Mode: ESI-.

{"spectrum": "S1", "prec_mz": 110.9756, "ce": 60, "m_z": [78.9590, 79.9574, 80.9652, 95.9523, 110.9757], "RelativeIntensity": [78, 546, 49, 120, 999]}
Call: [M-H]- of CH4O4S, probably Methyl bisulfate, COS(=O)(=O)O. Likely class: Organic sulfuric acids and derivatives. (p = 0.81). tR 6.3 min.
Candidates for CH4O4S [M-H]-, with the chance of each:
Methyl bisulfate, COS(=O)(=O)O, p=0.81
other, p=0.19
Peak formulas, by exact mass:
80.9652: HO3S- (loss of CH2O)
110.9757: CH3O4S- precursor

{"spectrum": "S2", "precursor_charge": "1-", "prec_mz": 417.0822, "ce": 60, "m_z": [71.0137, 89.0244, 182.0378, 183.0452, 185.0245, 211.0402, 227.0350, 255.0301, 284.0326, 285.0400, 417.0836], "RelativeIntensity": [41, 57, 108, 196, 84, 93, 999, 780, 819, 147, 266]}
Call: Likely Juglanin, O=c1c(OC2OC(CO)C(O)C2O)c(-c2ccc(O)cc2)oc2cc(O)cc(O)c12 or a close isomer (C20H18O10, [M-H]-). Likely class: Flavonoids. (p = 0.82). tR 6.3 min.
Candidates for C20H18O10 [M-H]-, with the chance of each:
Juglanin, O=c1c(OC2OC(CO)C(O)C2O)c(-c2ccc(O)cc2)oc2cc(O)cc(O)c12, p=0.20
Kaempferol-3-O-arabinoside, O=c1c(OC2OCC(O)C(O)C2O)c(-c2ccc(O)cc2)oc2cc(O)cc(O)c12, p=0.14
other, p=0.66
Peak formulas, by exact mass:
71.0137: C3H3O2-
89.0244: C3H5O3-
183.0452: C12H7O2-
211.0402: C13H7O3-
227.0350: C13H7O4- (loss of C7H10O6)
284.0326: C15H8O6-•
285.0400: C15H9O6- (loss of C5H8O4)
417.0836: C20H17O10- precursor

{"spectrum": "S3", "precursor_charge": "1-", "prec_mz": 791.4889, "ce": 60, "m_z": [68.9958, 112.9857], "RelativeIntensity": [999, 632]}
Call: Tentative composition C38H68N6NaO10-. Another ion of the same compound would help confirm this. (p = 0.70). tR 6.5 min.
Peak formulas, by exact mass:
68.9958: CH2NaO2-
112.9857: C2H2NaO4-

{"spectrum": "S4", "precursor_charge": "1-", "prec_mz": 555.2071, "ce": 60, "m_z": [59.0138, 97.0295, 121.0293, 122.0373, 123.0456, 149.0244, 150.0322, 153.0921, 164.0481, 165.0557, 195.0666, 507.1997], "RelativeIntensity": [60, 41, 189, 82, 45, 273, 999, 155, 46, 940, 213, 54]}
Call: Tentative composition C26H35O13-. (p = 0.64). tR 6.3 min.
Peak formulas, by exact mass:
59.0138: C2H3O2-
97.0295: C5H5O2-
121.0293: C7H5O2-
123.0456: C7H7O2-
149.0244: C8H5O3-
150.0322: C8H6O3-•
153.0921: C9H13O2-
165.0557: C9H9O3-
195.0666: C10H11O4-

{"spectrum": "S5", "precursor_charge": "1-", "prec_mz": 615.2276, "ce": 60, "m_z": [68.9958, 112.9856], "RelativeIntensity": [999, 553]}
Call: Tentative composition C28H39O15-. Another ion of the same compound would help confirm this. Much of the strong signal is not assigned to this ion. tR 6.2 min.

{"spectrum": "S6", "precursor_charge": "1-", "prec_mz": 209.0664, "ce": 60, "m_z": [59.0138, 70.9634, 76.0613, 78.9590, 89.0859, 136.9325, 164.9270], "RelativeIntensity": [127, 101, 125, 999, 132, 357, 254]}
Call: Tentative composition C7H13O7-. Much of the strong signal is not assigned to this ion. tR 6.4 min.

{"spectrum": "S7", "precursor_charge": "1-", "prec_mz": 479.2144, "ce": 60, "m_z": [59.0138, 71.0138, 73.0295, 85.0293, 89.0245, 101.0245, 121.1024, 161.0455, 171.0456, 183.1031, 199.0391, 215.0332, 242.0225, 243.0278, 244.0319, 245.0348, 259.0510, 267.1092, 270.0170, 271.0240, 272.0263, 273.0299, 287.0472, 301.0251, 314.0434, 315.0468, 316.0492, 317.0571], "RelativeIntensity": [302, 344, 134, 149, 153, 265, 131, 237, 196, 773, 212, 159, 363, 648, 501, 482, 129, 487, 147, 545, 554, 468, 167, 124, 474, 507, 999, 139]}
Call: Tentative composition C21H35O12-. A better scan would help confirm this. tR 6.3 min.

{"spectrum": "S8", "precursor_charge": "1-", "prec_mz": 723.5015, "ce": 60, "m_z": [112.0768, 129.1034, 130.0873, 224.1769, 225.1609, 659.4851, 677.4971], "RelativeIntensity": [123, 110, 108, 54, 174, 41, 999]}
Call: Tentative composition C37H67N6O8-. (p = 0.73). tR 6.5 min.
Peak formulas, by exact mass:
112.0768: C6H10NO-
129.1034: C6H13N2O-
130.0873: C6H12NO2-
224.1769: C12H22N3O-
225.1609: C12H21N2O2-
659.4851: C36H63N6O5- (loss of CH2O2 + H2O)
677.4971: C36H65N6O6- (loss of CH2O2)

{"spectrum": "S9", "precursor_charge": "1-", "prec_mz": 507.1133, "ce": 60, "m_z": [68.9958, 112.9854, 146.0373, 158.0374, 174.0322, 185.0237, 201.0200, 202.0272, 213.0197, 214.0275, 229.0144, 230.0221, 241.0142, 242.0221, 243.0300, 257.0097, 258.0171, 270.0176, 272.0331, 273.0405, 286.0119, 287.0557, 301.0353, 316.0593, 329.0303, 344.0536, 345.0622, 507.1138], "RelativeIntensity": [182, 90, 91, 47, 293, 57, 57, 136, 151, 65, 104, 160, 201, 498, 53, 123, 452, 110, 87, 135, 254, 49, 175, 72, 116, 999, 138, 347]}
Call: [M-H]- of C23H24O13; a weak lead is Syringetin-3-O-glucoside, COc1cc(-c2oc3cc(O)cc(O)c3c(=O)c2OC2OC(CO)C(O)C(O)C2O)cc(OC)c1O or something close to it. Likely class: Flavonoids. (p = 0.52). tR 6.3 min.
Candidates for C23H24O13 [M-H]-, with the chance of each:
Syringetin-3-O-glucoside, COc1cc(-c2oc3cc(O)cc(O)c3c(=O)c2OC2OC(CO)C(O)C(O)C2O)cc(OC)c1O, p=0.20
other, p=0.80
Peak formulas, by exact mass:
174.0322: C10H6O3-•
202.0272: C11H6O4-•
243.0300: C13H7O5-
273.0405: C14H9O6-
287.0557: C15H11O6-
301.0353: C15H9O7-
329.0303: C16H9O8- (loss of C7H14O5)
344.0536: C17H12O8-•
345.0622: C17H13O8- (loss of C6H10O5)
507.1138: C23H23O13- precursor

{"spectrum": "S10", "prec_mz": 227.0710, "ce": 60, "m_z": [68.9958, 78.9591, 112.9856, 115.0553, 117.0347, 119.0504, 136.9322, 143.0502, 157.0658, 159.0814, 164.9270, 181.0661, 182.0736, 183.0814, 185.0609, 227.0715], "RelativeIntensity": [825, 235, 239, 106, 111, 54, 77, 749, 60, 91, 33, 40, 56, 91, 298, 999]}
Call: Ion C14H11O3-, likely [M-H]- of C14H12O3; structure open. (p = 1.00). tR 6.6 min.
Candidates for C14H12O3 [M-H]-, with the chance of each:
Resveratrol, Oc1ccc(C=Cc2cc(O)cc(O)c2)cc1, p=0.20
other, p=0.80
Peak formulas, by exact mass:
115.0553: C9H7- (loss of C5H4O3)
117.0347: C8H5O- (loss of C6H6O2)
119.0504: C8H7O- (loss of C6H4O2)
143.0502: C10H7O- (loss of C4H4O2)
157.0658: C11H9O- (loss of C3H2O2)
181.0661: C13H9O- (loss of CH2O2)
183.0814: C13H11O- (loss of CO2)
185.0609: C12H9O2- (loss of C2H2O)
227.0715: C14H11O3- precursor

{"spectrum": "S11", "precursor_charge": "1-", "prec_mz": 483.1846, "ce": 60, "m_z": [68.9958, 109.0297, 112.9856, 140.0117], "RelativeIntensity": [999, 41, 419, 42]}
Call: Tentative composition C21H32NaO11-. Another ion of the same compound would help confirm this. (p = 0.77). tR 6.5 min.
Peak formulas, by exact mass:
68.9958: CH2NaO2-
109.0297: C6H5O2-
112.9856: C2H2NaO4-

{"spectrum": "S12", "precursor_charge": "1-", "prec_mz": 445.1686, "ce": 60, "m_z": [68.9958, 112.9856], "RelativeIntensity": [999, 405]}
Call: Tentative composition C18H30NaO11-. Another ion of the same compound would help confirm this. (p = 0.88). tR 6.4 min.
Peak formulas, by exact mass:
68.9958: CH2NaO2-
112.9856: C2H2NaO4-

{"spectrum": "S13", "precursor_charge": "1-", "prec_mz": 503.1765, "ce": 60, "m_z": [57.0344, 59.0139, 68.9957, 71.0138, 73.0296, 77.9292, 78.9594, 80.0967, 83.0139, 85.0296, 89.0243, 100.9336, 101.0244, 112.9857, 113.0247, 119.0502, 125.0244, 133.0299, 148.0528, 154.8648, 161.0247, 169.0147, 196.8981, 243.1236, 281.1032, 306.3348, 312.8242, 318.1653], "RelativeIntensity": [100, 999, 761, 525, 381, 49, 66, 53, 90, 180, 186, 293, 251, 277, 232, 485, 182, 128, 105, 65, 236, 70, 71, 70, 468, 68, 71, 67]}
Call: Ion C22H31O13-, likely [M-H]- of C22H32O13; structure open. (p = 0.76). tR 6.2 min.
Peak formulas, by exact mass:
57.0344: C3H5O-
59.0139: C2H3O2-
71.0138: C3H3O2-
73.0296: C3H5O2-
83.0139: C4H3O2-
85.0296: C4H5O2-
89.0243: C3H5O3-
101.0244: C4H5O3-
113.0247: C5H5O3-
119.0502: C8H7O-
125.0244: C6H5O3-
133.0299: C8H5O2-
148.0528: C9H8O2-•
161.0247: C9H5O3-
169.0147: C7H5O5-
243.1236: C12H19O5-
281.1032: C14H17O6-

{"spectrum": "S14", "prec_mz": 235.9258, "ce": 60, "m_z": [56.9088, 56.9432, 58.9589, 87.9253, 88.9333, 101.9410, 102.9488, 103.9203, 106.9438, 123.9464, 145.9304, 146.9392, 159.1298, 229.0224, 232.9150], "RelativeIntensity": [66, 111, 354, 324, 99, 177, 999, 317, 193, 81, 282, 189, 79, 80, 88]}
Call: Likely inorganic or metal-containing ion. (p = 0.80). tR 6.3 min.

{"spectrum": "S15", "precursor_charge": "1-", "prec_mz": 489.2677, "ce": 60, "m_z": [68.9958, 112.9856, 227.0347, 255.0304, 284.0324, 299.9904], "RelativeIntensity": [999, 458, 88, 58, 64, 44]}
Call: Tentative composition C22H42NaO10-. Another ion of the same compound would help confirm this. (p = 0.57). tR 6.6 min.
Peak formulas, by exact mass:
68.9958: CH2NaO2-
112.9856: C2H2NaO4-

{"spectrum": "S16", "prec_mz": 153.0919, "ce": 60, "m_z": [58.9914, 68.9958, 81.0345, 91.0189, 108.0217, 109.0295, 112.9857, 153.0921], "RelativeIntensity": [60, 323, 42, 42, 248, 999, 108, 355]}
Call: Ion C9H13O2-, likely [M-H]- of C9H14O2; structure open. (p = 0.86). tR 6.4 min.
Peak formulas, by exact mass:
81.0345: C5H5O- (loss of C4H8O)
109.0295: C6H5O2- (loss of C3H8)
153.0921: C9H13O2- precursor

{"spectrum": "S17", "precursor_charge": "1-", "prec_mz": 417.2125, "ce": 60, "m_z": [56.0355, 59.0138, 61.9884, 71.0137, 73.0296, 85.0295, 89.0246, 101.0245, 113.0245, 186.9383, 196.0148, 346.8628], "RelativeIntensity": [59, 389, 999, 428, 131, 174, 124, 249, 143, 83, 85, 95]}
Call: Composition C20H33O9-; not identified further. (p = 0.98). tR 6.5 min.
Peak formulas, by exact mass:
59.0138: C2H3O2-
71.0137: C3H3O2-
73.0296: C3H5O2-
85.0295: C4H5O2-
89.0246: C3H5O3-
101.0245: C4H5O3-
113.0245: C5H5O3-

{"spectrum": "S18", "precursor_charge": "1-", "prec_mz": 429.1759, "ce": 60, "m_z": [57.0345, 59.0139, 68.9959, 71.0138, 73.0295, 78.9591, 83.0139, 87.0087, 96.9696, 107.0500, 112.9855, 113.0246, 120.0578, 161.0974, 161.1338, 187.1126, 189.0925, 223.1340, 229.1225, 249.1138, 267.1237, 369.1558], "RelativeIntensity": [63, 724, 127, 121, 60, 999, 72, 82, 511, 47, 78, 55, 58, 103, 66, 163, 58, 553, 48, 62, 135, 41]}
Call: Ion C20H29O10-, likely [M-H]- of C20H30O10; structure open. (p = 0.86). tR 6.4 min.
Peak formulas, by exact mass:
57.0345: C3H5O-
59.0139: C2H3O2-
71.0138: C3H3O2-
73.0295: C3H5O2-
83.0139: C4H3O2-
87.0087: C3H3O3-
107.0500: C7H7O-
113.0246: C5H5O3-
161.0974: C11H13O-
161.1338: C12H17-
187.1126: C13H15O-
189.0925: C12H13O2-
223.1340: C13H19O3-
229.1225: C15H17O2-
249.1138: C14H17O4- (loss of C6H12O6)
267.1237: C14H19O5- (loss of C6H10O5)
369.1558: C18H25O8- (loss of C2H4O2)

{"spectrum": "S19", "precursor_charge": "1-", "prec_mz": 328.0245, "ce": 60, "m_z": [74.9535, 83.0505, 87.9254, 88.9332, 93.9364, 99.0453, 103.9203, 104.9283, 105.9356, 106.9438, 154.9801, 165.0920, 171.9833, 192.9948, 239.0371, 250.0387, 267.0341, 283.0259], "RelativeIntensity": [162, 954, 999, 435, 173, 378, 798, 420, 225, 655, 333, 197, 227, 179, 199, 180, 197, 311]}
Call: Likely inorganic or metal-containing ion. (p = 0.80). tR 6.4 min.

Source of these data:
Mass spectrometer: Thermo Q Exactive Orbitrap
Run type: pooled QC
Method: negative mode
This injection: material: Plant; chromatography: Reversed phase; ACQUITY UPLC BEH C18 (100 x 2.1mm,1.7um)
Project: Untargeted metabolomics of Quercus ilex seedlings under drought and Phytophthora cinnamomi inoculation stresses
